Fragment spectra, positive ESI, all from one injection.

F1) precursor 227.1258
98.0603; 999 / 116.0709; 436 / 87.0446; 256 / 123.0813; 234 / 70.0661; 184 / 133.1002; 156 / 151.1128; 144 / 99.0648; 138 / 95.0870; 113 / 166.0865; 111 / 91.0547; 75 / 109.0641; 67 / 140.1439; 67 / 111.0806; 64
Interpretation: Small ions: 87.0446 C4H7O2+. No confident formula. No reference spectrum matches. It comes off at 3.7 min.

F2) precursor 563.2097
563.2086; 999 C26H36NaO12+ precursor / 203.0543; 145 / 249.1130; 129 C14H17O4+ / 323.1478; 80 C15H24NaO6+ / 167.0703; 67 C9H11O3+ / 204.0782; 60 C12H12O3+• / 353.1333; 52 / 561.1987; 49 / 205.0806; 46 / 283.1504; 42 / 219.0653; 41 C12H11O4+ / 219.1026; 40 C13H15O3+ / 202.0624; 37 C12H10O3+• / 267.1544; 36
Interpretation: Tentative composition C26H36NaO12+. This scan alone may not settle the call. It comes off at 3.7 min.

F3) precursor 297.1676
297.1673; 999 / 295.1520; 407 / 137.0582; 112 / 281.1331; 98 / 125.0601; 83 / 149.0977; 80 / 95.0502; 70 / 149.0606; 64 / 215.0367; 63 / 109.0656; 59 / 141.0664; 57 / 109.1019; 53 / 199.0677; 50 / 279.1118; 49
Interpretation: Small ions: 109.1019 C8H13+. No confident formula. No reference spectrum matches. It comes off at 3.7 min.

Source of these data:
Organism or sample type: Homo sapiens
Mass spectrometer: maXis
Preparation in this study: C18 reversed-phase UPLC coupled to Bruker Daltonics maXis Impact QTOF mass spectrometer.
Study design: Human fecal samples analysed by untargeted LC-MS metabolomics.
Method: C18 reversed-phase UPLC, Bruker maXis Impact QTOF
Material: feces
Title: ONR - Human- QTOF
